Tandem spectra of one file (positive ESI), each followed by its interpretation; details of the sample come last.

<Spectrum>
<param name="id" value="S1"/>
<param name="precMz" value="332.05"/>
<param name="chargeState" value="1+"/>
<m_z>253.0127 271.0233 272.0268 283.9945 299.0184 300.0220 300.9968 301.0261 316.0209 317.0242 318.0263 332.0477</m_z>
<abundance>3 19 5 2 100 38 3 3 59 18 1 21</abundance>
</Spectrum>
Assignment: Ion formula probably C16H11O8+. What was isolated is the M+1 isotope of that ion. Elutes at 2.9 min.

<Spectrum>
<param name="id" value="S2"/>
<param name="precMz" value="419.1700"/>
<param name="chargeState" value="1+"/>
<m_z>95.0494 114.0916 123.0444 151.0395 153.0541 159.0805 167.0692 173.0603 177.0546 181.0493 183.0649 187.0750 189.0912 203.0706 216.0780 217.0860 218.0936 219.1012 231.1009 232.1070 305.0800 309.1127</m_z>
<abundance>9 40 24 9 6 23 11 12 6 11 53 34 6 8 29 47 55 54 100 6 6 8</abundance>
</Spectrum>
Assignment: Low-mass fragments fit 123.0444 C7H7O2+, 114.0916 C6H12NO+, 95.0494 C6H7O+. No formula scored well. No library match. Elutes at 2.8 min.

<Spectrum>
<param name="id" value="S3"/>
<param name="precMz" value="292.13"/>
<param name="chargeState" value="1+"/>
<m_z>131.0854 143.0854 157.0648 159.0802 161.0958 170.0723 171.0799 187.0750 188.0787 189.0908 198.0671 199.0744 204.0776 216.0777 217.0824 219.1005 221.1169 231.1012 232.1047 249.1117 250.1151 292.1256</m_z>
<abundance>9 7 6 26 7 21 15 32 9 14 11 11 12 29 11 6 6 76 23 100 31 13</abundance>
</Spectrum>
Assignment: Likely calcium adduct ion: CaC10H24N2O5+. Elutes at 2.8 min.

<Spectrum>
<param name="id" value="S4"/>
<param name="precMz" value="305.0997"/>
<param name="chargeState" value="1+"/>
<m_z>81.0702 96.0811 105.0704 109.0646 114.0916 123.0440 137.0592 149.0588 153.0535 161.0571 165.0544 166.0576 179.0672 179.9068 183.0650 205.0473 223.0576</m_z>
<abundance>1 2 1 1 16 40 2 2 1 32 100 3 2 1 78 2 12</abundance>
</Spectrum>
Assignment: Low-mass fragments fit 114.0916 C6H12NO+. No formula scored well. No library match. Elutes at 2.9 min.

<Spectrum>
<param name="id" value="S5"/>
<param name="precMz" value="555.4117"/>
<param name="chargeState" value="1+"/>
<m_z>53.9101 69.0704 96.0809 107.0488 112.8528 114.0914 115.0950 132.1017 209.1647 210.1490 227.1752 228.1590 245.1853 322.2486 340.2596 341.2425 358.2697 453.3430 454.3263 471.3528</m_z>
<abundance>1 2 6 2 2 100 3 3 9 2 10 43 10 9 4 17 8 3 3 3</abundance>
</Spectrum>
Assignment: Low-mass fragments fit 96.0809 C6H10N+. No formula scored well. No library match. Elutes at 2.8 min.

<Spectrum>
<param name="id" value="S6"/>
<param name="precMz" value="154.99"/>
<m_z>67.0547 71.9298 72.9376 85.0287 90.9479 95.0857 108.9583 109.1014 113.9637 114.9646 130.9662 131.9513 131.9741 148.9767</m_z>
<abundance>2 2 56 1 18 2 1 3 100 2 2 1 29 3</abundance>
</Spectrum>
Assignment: Likely inorganic or metal-containing ion. Elutes at 3.0 min.

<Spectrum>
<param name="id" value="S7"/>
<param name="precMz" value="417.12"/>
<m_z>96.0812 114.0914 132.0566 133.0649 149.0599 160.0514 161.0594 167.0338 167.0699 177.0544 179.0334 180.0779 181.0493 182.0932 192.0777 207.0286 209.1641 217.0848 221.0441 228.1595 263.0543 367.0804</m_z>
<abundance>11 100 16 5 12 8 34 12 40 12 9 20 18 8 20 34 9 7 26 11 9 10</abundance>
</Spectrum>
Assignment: Low-mass fragments fit 96.0812 C6H10N+. No formula scored well. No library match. Elutes at 2.8 min.

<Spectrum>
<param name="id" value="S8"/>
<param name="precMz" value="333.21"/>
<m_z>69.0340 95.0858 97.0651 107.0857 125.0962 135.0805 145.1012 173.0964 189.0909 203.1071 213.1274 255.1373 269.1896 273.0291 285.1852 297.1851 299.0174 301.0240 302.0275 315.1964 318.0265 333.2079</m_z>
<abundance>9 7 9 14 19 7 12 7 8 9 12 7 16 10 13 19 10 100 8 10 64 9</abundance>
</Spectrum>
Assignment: Low-mass fragments fit 145.1012 C11H13+, 107.0857 C8H11+, 97.0651 C6H9O+, 95.0858 C7H11+, 69.0340 C4H5O+. No formula scored well. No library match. Elutes at 2.9 min.

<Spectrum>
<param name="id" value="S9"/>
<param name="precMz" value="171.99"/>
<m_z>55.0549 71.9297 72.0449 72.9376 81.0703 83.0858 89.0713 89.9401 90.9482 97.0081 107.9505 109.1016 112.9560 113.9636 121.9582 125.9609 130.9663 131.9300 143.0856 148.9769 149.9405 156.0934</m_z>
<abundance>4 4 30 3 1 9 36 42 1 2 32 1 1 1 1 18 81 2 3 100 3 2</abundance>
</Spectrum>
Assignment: Likely inorganic or metal-containing ion. Elutes at 3.0 min.

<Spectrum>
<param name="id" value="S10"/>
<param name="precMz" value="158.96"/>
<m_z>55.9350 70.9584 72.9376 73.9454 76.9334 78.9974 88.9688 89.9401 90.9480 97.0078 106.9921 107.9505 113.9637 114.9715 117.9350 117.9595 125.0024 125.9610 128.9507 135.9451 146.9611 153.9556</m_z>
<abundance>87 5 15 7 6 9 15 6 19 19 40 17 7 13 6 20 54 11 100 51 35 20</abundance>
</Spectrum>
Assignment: Likely inorganic or metal-containing ion. Elutes at 3.0 min.

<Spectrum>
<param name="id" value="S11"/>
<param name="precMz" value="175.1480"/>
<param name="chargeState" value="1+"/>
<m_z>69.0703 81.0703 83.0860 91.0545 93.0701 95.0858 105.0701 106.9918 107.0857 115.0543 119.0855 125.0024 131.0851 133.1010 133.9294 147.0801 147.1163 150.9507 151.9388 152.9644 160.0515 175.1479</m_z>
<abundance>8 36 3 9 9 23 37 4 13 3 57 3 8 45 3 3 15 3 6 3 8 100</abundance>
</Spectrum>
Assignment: Low-mass fragments fit 147.1163 C11H15+, 131.0851 C10H11+, 119.0855 C9H11+, 107.0857 C8H11+, 105.0701 C8H9+, 95.0858 C7H11+, 93.0701 C7H9+, 91.0545 C7H7+, 83.0860 C6H11+, 81.0703 C6H9+, 69.0703 C5H9+. No formula scored well. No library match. Elutes at 3.1 min.

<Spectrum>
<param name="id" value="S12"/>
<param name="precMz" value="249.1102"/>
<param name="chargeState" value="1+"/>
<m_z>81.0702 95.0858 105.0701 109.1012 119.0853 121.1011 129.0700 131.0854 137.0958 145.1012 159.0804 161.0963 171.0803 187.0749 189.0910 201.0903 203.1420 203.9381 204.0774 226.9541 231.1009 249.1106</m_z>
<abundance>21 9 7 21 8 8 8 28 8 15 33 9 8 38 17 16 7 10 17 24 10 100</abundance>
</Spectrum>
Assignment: Low-mass fragments fit 145.1012 C11H13+, 131.0854 C10H11+, 119.0853 C9H11+, 109.1012 C8H13+, 105.0701 C8H9+, 95.0858 C7H11+, 81.0702 C6H9+. No formula scored well. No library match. Elutes at 3.0 min.

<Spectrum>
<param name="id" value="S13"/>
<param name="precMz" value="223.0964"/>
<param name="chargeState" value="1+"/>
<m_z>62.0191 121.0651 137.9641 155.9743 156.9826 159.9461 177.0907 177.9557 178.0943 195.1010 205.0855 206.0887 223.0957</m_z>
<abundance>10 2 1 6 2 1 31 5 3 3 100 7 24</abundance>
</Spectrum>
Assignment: No formula scored well. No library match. Elutes at 2.8 min.

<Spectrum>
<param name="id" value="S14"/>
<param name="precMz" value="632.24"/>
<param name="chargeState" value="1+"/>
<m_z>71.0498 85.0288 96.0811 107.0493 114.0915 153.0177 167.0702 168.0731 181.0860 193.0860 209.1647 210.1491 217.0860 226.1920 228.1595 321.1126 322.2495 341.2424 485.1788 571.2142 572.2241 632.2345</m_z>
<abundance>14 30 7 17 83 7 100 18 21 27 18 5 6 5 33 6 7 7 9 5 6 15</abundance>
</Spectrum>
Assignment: Likely formula C30H40O13 ([M+Na]+, ion C30H40NaO13+). Class: Lignan glycosides. What was isolated is the M+1 isotope of that ion. Elutes at 2.8 min.

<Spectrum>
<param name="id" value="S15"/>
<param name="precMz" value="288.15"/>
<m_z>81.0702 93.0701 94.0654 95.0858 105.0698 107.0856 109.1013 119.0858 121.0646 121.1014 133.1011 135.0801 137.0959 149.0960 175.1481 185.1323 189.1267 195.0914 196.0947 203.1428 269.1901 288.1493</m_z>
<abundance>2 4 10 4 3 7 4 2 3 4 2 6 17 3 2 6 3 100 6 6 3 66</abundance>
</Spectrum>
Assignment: Low-mass fragments fit 107.0856 C8H11+, 94.0654 C6H8N+. No formula scored well. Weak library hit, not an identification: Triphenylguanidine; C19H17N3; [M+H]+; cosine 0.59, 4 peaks. Elutes at 3.0 min.

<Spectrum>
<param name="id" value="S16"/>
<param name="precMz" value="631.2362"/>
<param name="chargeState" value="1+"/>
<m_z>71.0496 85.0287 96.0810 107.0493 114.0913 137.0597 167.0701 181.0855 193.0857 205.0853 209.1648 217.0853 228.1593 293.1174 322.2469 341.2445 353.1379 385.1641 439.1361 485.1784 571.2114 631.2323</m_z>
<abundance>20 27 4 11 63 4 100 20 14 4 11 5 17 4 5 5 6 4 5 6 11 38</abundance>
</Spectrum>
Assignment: Low-mass fragments fit 107.0493 C7H7O+, 85.0287 C4H5O2+, 71.0496 C4H7O+. No formula scored well. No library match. Elutes at 2.8 min.

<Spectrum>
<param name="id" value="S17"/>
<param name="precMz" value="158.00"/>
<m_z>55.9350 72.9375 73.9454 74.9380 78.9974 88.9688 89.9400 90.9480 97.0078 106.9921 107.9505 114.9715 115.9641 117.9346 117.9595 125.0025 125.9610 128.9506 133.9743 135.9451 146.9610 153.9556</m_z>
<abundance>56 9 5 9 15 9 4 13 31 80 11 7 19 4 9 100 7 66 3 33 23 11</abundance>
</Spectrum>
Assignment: Likely inorganic or metal-containing ion. Elutes at 2.9 min.

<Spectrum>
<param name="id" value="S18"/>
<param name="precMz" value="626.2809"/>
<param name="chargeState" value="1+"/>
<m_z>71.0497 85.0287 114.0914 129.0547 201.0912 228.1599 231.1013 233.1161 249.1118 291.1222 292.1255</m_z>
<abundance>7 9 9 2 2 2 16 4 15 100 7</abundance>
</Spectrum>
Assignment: Low-mass fragments fit 85.0287 C4H5O2+, 71.0497 C4H7O+. No formula scored well. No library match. Elutes at 2.8 min.

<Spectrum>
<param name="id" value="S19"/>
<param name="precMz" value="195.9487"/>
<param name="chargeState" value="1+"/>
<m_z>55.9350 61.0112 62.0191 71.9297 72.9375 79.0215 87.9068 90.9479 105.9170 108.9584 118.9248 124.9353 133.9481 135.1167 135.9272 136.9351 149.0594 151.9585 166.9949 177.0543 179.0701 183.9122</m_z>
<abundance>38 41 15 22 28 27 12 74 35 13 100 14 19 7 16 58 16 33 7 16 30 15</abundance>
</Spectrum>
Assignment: Likely inorganic or metal-containing ion. Elutes at 2.8 min.

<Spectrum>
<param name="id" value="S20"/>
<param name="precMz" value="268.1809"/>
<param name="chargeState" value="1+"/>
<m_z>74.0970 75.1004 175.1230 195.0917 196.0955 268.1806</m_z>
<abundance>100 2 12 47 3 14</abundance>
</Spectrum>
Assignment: Low-mass fragments fit 74.0970 C4H12N+. No formula scored well. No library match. Elutes at 2.9 min.

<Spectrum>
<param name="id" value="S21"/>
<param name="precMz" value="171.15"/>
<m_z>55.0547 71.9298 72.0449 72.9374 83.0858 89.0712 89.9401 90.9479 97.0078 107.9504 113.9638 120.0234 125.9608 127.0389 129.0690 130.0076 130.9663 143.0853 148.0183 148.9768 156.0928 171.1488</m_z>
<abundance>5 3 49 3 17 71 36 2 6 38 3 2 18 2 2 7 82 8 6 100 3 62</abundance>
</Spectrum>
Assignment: Low-mass fragments fit 89.0712 C3H9N2O+, 83.0858 C6H11+, 72.0449 C3H6NO+, 55.0547 C4H7+. No formula scored well. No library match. Elutes at 2.9 min.

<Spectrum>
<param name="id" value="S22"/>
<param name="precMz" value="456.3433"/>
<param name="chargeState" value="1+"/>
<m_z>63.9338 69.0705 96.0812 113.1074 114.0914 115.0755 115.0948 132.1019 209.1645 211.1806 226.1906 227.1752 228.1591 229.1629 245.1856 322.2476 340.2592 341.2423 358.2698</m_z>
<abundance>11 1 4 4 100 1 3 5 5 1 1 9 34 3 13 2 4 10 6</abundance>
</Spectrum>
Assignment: No formula scored well. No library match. Elutes at 3.1 min.

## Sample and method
Source: Euphorbiaceae
Instrument: Q-Exactive Plus
Preparation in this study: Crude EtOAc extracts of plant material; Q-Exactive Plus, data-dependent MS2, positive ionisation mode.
Method: Q-Exactive Plus, ddMS2, positive mode
Material: plant crude extract
Extract: ethyl acetate
Setting: New Caledonia
Dataset: New Caledonian Euphorbiaceae part1
Tags: euphorbiaceae, new-caledonia
MassIVE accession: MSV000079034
